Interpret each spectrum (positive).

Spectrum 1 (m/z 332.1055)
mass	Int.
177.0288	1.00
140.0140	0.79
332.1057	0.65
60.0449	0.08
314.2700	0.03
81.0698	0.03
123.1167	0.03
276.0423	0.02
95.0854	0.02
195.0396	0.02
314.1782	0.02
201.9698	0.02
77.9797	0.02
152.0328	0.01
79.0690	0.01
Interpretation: Ion formula probably C12H24NNaO4PS+. Eluted at 247 s.
Assigned peaks: 332.1057 C12H24NNaO4PS+ precursor; 177.0288 C4H11NaO4P+; 60.0449 C2H6NO+

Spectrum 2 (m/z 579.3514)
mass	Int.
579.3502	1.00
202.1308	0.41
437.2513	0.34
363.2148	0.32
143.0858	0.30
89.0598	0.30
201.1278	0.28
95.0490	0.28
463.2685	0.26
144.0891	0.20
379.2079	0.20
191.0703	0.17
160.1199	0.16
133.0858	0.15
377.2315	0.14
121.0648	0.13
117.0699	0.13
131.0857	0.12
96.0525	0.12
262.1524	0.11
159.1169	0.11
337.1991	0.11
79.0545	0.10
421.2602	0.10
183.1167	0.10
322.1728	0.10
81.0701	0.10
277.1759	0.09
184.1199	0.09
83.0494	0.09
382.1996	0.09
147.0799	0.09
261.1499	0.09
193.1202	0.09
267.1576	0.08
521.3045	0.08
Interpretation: Low-mass fragments fit 159.1169 C12H15+, 143.0858 C11H11+, 133.0858 C6H13O3+, 131.0857 C10H11+, 121.0648 C8H9O+, 117.0699 C9H9+, 95.0490 C6H7O+, 89.0598 C4H9O2+, 83.0494 C5H7O+, 81.0701 C6H9+, 79.0545 C6H7+. Possible markers: 133.0858 (polyethylene glycol unit), 89.0598 (polyethylene glycol unit). No confident formula. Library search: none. Eluted at 249 s.

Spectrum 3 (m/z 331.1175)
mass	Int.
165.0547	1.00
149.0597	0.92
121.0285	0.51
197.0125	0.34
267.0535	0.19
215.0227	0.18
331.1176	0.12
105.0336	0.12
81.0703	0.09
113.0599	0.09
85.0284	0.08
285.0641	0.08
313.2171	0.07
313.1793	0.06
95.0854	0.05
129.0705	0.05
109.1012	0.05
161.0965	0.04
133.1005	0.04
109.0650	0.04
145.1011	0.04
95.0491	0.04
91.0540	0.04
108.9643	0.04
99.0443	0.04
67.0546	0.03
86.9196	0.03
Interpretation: C18H19O6+; most likely C18H18O6 as [M+H]+. No structure assigned. Eluted at 253 s.
Chance of each structure for C18H18O6 [M+H]+: O=C(OCCOCCOC(=O)c1ccc(O)cc1)c1ccccc1 (in silico), p=0.09; O=C(OCCOCCOC(=O)c1ccccc1O)c1ccccc1 (in silico), p=0.08; other, p=0.83
Assigned peaks: 331.1176 C18H19O6+ precursor; 165.0547 C9H9O3+; 161.0965 C11H13O+; 149.0597 C9H9O2+; 145.1011 C11H13+; 133.1005 C10H13+; 129.0705 C10H9+; 121.0285 C7H5O2+; 113.0599 C6H9O2+; 109.1012 C8H13+; 109.0650 C7H9O+; 105.0336 C7H5O+; 95.0854 C7H11+; 95.0491 C6H7O+; 85.0284 C4H5O2+; 81.0703 C6H9+

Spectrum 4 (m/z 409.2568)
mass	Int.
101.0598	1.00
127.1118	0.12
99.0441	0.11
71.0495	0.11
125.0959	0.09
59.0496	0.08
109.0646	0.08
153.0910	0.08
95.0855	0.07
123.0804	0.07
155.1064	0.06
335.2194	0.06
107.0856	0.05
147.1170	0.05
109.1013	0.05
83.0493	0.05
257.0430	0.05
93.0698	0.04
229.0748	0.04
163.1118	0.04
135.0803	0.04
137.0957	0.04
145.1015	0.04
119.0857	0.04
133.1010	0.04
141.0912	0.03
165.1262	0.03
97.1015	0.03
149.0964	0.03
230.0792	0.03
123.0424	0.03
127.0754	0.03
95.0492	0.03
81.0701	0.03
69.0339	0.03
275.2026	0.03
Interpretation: Low-mass fragments fit 155.1064 C9H15O2+, 147.1170 C11H15+, 127.1118 C8H15O+, 125.0959 C8H13O+, 123.0804 C8H11O+, 109.0646 C7H9O+, 107.0856 C8H11+, 101.0598 C5H9O2+, 99.0441 C5H7O2+, 95.0855 C7H11+, 71.0495 C4H7O+, 59.0496 C3H7O+. Formula candidates: C23H37O6+ (89% of fragment height). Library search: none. Eluted at 242 s.

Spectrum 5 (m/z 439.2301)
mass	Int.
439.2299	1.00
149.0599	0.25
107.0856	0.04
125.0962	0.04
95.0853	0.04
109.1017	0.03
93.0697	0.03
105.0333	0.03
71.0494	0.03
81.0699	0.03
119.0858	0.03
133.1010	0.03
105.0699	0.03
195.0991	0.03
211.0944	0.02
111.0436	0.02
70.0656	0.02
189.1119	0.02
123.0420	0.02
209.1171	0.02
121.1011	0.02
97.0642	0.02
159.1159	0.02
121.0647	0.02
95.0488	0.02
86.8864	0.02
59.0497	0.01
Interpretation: Ion formula probably C21H36NaO8+. Eluted at 255 s.
Assigned peaks: 439.2299 C21H36NaO8+ precursor; 211.0944 C9H16NaO4+; 209.1171 C12H17O3+; 195.0991 C9H16NaO3+; 189.1119 C9H17O4+; 149.0599 C9H9O2+; 133.1010 C10H13+; 125.0962 C8H13O+; 123.0420 C5H8NaO2+; 121.1011 C9H13+; 121.0647 C8H9O+; 119.0858 C9H11+; 111.0436 C6H7O2+; 109.1017 C8H13+; 107.0856 C8H11+; 105.0699 C8H9+; 105.0333 C7H5O+; 97.0642 C6H9O+; 95.0853 C7H11+; 95.0488 C6H7O+; 93.0697 C7H9+; 81.0699 C6H9+; 71.0494 C4H7O+; 59.0497 C3H7O+

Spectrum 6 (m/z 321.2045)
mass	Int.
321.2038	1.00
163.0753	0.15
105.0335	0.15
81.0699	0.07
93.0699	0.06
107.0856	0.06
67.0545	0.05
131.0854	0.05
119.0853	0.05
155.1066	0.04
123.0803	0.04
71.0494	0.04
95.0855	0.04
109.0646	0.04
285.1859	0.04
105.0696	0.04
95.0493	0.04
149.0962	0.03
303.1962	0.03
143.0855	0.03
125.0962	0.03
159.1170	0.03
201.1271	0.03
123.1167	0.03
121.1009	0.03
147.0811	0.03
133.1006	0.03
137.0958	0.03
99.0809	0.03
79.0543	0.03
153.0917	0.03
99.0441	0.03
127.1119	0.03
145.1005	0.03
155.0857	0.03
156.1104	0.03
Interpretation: Low-mass fragments fit 159.1170 C12H15+, 155.1066 C9H15O2+, 153.0917 C9H13O2+, 149.0962 C10H13O+, 143.0855 C11H11+, 133.1006 C10H13+, 131.0854 C10H11+, 127.1119 C8H15O+, 125.0962 C8H13O+, 123.1167 C9H15+, 123.0803 C8H11O+, 121.1009 C9H13+, 119.0853 C9H11+, 109.0646 C7H9O+, 107.0856 C8H11+, 105.0696 C8H9+, 99.0809 C6H11O+, 99.0441 C5H7O2+, 95.0855 C7H11+, 95.0493 C6H7O+, 93.0699 C7H9+, 81.0699 C6H9+, 79.0543 C6H7+, 71.0494 C4H7O+, 67.0545 C5H7+. No confident formula. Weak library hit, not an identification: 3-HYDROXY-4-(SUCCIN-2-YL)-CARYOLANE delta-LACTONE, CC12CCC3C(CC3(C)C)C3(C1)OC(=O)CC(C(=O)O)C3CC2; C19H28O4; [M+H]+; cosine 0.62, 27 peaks. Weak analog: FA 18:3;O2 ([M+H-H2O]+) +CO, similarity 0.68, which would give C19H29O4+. Eluted at 251 s.

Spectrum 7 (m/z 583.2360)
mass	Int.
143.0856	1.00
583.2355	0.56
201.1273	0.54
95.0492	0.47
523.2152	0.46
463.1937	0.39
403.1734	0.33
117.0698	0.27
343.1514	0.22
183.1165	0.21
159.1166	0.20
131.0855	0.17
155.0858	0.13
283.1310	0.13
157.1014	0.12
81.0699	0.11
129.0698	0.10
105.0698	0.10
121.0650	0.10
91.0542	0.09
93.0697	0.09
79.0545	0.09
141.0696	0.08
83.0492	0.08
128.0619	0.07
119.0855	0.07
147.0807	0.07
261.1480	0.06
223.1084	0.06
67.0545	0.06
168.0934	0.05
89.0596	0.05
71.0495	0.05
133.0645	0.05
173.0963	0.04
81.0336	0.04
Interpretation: Ion formula probably C26H40NaO13+. Eluted at 246 s.
Assigned peaks: 583.2355 C26H40NaO13+ precursor; 523.2152 C24H36NaO11+ (C2H4O2 lost); 463.1937 C22H32NaO9+; 403.1734 C20H28NaO7+; 343.1514 C18H24NaO5+; 283.1310 C16H20NaO3+; 261.1480 C16H21O3+; 201.1273 C14H17O+; 183.1165 C14H15+; 159.1166 C12H15+; 157.1014 C12H13+; 155.0858 C12H11+; 147.0807 C10H11O+; 143.0856 C11H11+; 141.0696 C11H9+; 133.0645 C9H9O+; 131.0855 C10H11+; 129.0698 C10H9+; 121.0650 C8H9O+; 119.0855 C9H11+; 117.0698 C9H9+; 105.0698 C8H9+; 95.0492 C6H7O+; 93.0697 C7H9+; 91.0542 C7H7+; 89.0596 C4H9O2+; 83.0492 C5H7O+; 81.0699 C6H9+; 79.0545 C6H7+; 71.0495 C4H7O+; 67.0545 C5H7+

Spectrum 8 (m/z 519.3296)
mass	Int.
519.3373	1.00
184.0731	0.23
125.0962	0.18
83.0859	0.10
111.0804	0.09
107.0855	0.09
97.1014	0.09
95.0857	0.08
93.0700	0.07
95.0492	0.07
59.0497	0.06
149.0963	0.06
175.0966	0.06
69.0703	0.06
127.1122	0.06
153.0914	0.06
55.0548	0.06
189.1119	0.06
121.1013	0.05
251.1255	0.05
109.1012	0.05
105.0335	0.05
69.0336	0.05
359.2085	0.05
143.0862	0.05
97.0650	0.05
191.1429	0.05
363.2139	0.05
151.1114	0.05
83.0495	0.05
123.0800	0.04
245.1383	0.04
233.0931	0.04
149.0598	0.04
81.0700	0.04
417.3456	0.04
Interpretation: Low-mass fragments fit 153.0914 C9H13O2+, 149.0963 C10H13O+, 143.0862 C11H11+, 127.1122 C8H15O+, 125.0962 C8H13O+, 121.1013 C9H13+, 111.0804 C7H11O+, 109.1012 C8H13+, 107.0855 C8H11+, 97.1014 C7H13+, 97.0650 C6H9O+, 95.0857 C7H11+, 95.0492 C6H7O+, 93.0700 C7H9+, 83.0859 C6H11+, 83.0495 C5H7O+, 81.0700 C6H9+, 69.0703 C5H9+, 69.0336 C4H5O+, 59.0497 C3H7O+, 55.0548 C4H7+. Formula candidates: C28H48NaO7+ (100% of fragment height); C30H47O7+ (96% of fragment height). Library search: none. Eluted at 254 s.

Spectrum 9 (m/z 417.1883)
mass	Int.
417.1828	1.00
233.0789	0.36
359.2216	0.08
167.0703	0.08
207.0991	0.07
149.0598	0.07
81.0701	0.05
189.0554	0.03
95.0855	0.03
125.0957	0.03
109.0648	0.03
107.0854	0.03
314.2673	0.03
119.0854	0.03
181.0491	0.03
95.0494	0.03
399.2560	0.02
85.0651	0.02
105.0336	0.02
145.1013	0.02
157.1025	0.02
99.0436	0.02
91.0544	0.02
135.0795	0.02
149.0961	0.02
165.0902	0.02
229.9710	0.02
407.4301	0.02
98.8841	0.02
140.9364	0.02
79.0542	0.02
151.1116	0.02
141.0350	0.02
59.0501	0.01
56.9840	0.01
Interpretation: Low-mass fragments fit 149.0961 C10H13O+, 145.1013 C11H13+, 119.0854 C9H11+, 109.0648 C7H9O+, 107.0854 C8H11+, 95.0855 C7H11+, 95.0494 C6H7O+, 91.0544 C7H7+, 85.0651 C5H9O+, 81.0701 C6H9+, 79.0542 C6H7+. Formula candidates: C21H30NaO7+ (82% of fragment height). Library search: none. Eluted at 243 s.

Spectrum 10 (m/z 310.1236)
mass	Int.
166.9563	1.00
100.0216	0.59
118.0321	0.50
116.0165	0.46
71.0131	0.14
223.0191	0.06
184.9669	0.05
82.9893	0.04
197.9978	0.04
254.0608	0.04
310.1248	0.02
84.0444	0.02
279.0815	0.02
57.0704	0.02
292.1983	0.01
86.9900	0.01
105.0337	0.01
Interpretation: Ion formula probably C12H25NO4PS+. Eluted at 247 s.
Chance of each structure for C12H24NO4PS [M+H]+: CCCCOP(=O)(OCCCC)SC=CC(=O)NC (in silico), p=0.13; other, p=0.87
Assigned peaks: 310.1248 C12H25NO4PS+ precursor; 223.0191 C7H12O4PS+ (C5H13N lost); 166.9563 C3H4O4PS+; 118.0321 C4H8NOS+; 116.0165 C4H6NOS+; 100.0216 C4H6NS+; 82.9893 H4O3P+

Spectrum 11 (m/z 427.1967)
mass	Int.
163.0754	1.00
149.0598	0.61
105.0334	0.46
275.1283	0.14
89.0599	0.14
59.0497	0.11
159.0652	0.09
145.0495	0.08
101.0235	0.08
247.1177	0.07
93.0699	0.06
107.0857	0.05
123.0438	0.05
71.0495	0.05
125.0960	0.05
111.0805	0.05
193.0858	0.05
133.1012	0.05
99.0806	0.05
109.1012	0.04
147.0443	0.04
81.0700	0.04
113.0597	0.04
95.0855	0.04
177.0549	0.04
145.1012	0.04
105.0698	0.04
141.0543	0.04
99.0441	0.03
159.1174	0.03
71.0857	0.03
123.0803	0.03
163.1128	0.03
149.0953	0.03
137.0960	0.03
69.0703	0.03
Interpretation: Ion formula probably C21H31O9+. Another ion of the same compound would help confirm this. Eluted at 249 s.
Assigned peaks: 275.1283 C16H19O4+; 247.1177 C11H19O6+; 193.0858 C11H13O3+; 163.0754 C10H11O2+; 159.0652 C7H11O4+; 149.0598 C9H9O2+; 147.0443 C9H7O2+; 145.0495 C6H9O4+; 133.1012 C10H13+; 125.0960 C8H13O+; 123.0438 C7H7O2+; 113.0597 C6H9O2+; 111.0805 C7H11O+; 109.1012 C8H13+; 107.0857 C8H11+; 105.0334 C7H5O+; 101.0235 C4H5O3+; 99.0806 C6H11O+; 95.0855 C7H11+; 93.0699 C7H9+; 89.0599 C4H9O2+; 81.0700 C6H9+; 71.0495 C4H7O+; 59.0497 C3H7O+

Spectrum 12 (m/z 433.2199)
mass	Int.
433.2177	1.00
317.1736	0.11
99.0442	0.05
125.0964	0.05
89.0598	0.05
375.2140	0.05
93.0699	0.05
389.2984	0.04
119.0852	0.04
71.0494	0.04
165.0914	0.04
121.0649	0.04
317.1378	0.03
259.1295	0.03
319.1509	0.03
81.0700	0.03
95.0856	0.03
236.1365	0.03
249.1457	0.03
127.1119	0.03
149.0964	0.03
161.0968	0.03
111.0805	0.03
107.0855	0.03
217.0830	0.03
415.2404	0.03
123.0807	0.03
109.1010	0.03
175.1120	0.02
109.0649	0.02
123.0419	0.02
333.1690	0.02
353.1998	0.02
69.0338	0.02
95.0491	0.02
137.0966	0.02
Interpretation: C22H34NaO7+; most likely C22H34O7 as [M+Na]+. No structure assigned. Eluted at 242 s.
Assigned peaks: 433.2177 C22H34NaO7+ precursor; 375.2140 C20H32NaO5+ (C2H2O2 lost); 333.1690 C19H25O5+; 319.1509 C16H24NaO5+; 259.1295 C14H20NaO3+; 249.1457 C13H22NaO3+; 217.0830 C11H14NaO3+; 175.1120 C12H15O+; 165.0914 C10H13O2+; 161.0968 C11H13O+; 149.0964 C10H13O+; 137.0966 C9H13O+; 127.1119 C8H15O+; 125.0964 C8H13O+; 123.0807 C8H11O+; 123.0419 C5H8NaO2+; 121.0649 C8H9O+; 119.0852 C9H11+; 111.0805 C7H11O+; 109.1010 C8H13+; 109.0649 C7H9O+; 107.0855 C8H11+; 99.0442 C5H7O2+; 95.0856 C7H11+; 95.0491 C6H7O+; 93.0699 C7H9+; 89.0598 C4H9O2+; 81.0700 C6H9+; 71.0494 C4H7O+; 69.0338 C4H5O+

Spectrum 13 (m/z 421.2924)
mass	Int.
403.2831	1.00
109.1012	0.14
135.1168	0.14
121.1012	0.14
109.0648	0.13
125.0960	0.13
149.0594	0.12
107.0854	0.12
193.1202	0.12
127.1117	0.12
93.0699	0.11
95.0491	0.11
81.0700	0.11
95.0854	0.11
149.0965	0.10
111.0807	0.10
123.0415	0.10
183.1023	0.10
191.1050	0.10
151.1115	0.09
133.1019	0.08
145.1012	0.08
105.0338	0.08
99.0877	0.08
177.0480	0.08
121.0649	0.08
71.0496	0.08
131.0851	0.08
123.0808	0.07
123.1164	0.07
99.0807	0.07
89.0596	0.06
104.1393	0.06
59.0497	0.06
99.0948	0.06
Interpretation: Precursor loses H2O to 403.2831. Formula candidates: C23H42NaO5+ (100% of fragment height). The first would be C23H42O5 as [M+Na]+. If C23H42NaO5+: fragment formulas: 403.2831 C23H40NaO4+, 193.1202 C10H18NaO2+, 191.1050 C10H16NaO2+, 183.1023 C10H15O3+, 151.1115 C10H15O+, 149.0965 C10H13O+, 149.0594 C9H9O2+, 145.1012 C11H13+, 135.1168 C10H15+, 133.1019 C10H13+, 131.0851 C10H11+, 127.1117 C8H15O+, 125.0960 C8H13O+, 123.1164 C9H15+, 123.0808 C8H11O+, 123.0415 C5H8NaO2+, 121.1012 C9H13+, 121.0649 C8H9O+, 111.0807 C7H11O+, 109.1012 C8H13+, 109.0648 C7H9O+, 107.0854 C8H11+, 105.0338 C7H5O+, 99.0807 C6H11O+, 95.0854 C7H11+, 95.0491 C6H7O+, 93.0699 C7H9+, 81.0700 C6H9+, 71.0496 C4H7O+, 59.0497 C3H7O+. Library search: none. Eluted at 248 s.

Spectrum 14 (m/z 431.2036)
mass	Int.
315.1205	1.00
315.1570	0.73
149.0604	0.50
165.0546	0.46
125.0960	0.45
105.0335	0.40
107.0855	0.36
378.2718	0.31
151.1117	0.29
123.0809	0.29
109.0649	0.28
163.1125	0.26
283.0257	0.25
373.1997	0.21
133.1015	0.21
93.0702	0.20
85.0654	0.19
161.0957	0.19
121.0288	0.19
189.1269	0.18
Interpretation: Low-mass fragments fit 163.1125 C11H15O+, 151.1117 C10H15O+, 133.1015 C10H13+, 125.0960 C8H13O+, 123.0809 C8H11O+, 109.0649 C7H9O+, 107.0855 C8H11+, 93.0702 C7H9+, 85.0654 C5H9O+. Formula candidates: C22H32NaO7+ (91% of fragment height). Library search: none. Eluted at 253 s.

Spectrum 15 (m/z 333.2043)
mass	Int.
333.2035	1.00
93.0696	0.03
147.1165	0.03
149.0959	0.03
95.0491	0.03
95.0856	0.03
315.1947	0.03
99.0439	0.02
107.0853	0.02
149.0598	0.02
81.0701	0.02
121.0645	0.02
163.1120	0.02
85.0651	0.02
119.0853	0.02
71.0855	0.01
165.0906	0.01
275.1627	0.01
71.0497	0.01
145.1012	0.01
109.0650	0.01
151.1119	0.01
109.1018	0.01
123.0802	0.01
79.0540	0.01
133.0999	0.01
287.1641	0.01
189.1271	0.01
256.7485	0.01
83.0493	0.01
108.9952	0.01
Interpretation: Ion formula probably C18H30NaO4+. This scan alone may not settle the call. Eluted at 249 s.
Assigned peaks: 333.2035 C18H30NaO4+ precursor; 275.1627 C15H24NaO3+ (C3H6O lost); 189.1271 C13H17O+; 165.0906 C10H13O2+; 163.1120 C11H15O+; 151.1119 C10H15O+; 149.0959 C10H13O+; 149.0598 C9H9O2+; 147.1165 C11H15+; 145.1012 C11H13+; 123.0802 C8H11O+; 121.0645 C8H9O+; 119.0853 C9H11+; 109.1018 C8H13+; 109.0650 C7H9O+; 107.0853 C8H11+; 99.0439 C5H7O2+; 95.0856 C7H11+; 95.0491 C6H7O+; 93.0696 C7H9+; 85.0651 C5H9O+; 83.0493 C5H7O+; 81.0701 C6H9+; 79.0540 C6H7+; 71.0855 C5H11+; 71.0497 C4H7O+

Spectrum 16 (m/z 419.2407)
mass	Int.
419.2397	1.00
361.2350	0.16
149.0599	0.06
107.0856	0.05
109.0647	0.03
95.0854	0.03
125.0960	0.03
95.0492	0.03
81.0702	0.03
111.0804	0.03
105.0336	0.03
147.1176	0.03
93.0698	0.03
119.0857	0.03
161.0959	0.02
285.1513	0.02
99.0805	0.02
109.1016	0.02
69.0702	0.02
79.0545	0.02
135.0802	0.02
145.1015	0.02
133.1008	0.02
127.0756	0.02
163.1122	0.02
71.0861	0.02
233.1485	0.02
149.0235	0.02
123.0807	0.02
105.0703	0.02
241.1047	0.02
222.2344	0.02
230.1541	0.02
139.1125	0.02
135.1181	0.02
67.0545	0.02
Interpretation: Ion formula probably C22H36NaO6+. Eluted at 250 s.
Assigned peaks: 419.2397 C22H36NaO6+ precursor; 361.2350 C20H34NaO4+ (C2H2O2 lost); 241.1047 C10H18NaO5+; 163.1122 C11H15O+; 161.0959 C11H13O+; 149.0599 C9H9O2+; 149.0235 C8H5O3+; 147.1176 C11H15+; 145.1015 C11H13+; 139.1125 C9H15O+; 135.0802 C9H11O+; 133.1008 C10H13+; 127.0756 C7H11O2+; 125.0960 C8H13O+; 123.0807 C8H11O+; 119.0857 C9H11+; 111.0804 C7H11O+; 109.1016 C8H13+; 109.0647 C7H9O+; 107.0856 C8H11+; 105.0703 C8H9+; 105.0336 C7H5O+; 99.0805 C6H11O+; 95.0854 C7H11+; 95.0492 C6H7O+; 93.0698 C7H9+; 81.0702 C6H9+; 79.0545 C6H7+; 71.0861 C5H11+; 69.0702 C5H9+; 67.0545 C5H7+

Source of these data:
Species: Homo sapiens
Mass spectrometer: Q Exactive
Time: day 11
Extract: ethanol-water (1:1)
Treatment: bacteriophage therapy with antibiotics
Clinical group: Staphylococcus aureus device infection
Material: skin swab
Method: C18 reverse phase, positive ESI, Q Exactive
Data set: Bacteriophage
Tags: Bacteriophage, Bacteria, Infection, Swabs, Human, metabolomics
